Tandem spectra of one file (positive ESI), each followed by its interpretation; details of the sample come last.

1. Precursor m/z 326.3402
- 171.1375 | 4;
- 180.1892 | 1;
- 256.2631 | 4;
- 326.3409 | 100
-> Tentatively amylamine-C16:0, CCCCCCCCCCCCCCCC(=O)NCCCCC or a related isomer (C21H43NO, [M+H]+). Observed at 1298 s.

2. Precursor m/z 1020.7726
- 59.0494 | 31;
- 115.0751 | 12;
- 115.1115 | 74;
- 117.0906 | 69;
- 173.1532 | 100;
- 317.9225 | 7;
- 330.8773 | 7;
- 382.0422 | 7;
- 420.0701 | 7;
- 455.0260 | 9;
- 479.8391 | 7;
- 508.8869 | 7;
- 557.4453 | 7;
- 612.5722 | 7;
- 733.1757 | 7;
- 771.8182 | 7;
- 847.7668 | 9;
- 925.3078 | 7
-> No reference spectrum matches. No confident formula. Fragments with one fitting formula: 173.1532 C10H21O2+, 117.0906 C6H13O2+, 115.1115 C7H15O+, 115.0751 C6H11O2+, 59.0494 C3H7O+. Observed at 1305 s.

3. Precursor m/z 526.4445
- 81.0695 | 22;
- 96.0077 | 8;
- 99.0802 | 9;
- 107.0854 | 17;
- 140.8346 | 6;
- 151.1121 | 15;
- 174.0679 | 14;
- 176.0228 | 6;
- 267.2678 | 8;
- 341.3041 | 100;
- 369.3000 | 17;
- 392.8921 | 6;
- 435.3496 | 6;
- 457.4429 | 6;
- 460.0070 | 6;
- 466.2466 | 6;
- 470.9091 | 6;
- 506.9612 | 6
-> Best ion formula, uncertain: C31H60NO5+. Confidence 0.58. Observed at 1374 s.
Peaks: 81.0695 C6H9+; 96.0077 C4H2NO2+; 99.0802 C6H11O+; 107.0854 C8H11+; 151.1121 C10H15O+; 174.0679 C11H10O2+•; 267.2678 C18H35O+; 341.3041 C21H41O3+ (loss of C10H19NO2); 369.3000 C22H41O4+ (loss of C9H19NO)

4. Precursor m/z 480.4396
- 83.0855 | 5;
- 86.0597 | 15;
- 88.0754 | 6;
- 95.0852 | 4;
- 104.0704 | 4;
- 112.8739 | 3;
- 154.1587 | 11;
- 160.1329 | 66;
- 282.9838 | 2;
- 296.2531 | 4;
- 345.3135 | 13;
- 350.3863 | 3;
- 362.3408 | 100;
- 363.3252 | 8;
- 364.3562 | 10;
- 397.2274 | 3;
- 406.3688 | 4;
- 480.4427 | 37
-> Best ion formula, uncertain: C30H58NO3+. Confidence 0.53. Observed at 1388 s.
Peaks: 83.0855 C6H11+; 86.0597 C4H8NO+; 88.0754 C4H10NO+; 104.0704 C4H10NO2+; 154.1587 C10H20N+; 160.1329 C8H18NO2+; 362.3408 C24H44NO+ (loss of C6H14O2); 363.3252 C24H43O2+ (loss of C6H15NO); 364.3562 C24H46NO+ (loss of C6H12O2); 480.4427 C30H58NO3+ precursor

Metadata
Source given for the study: environmental samples
Acquired on: LTQ Orbitrap Elite
Material: bulk seawater dissolved organic matter
Extract: solid phase extraction, PPL 200 mg
Study: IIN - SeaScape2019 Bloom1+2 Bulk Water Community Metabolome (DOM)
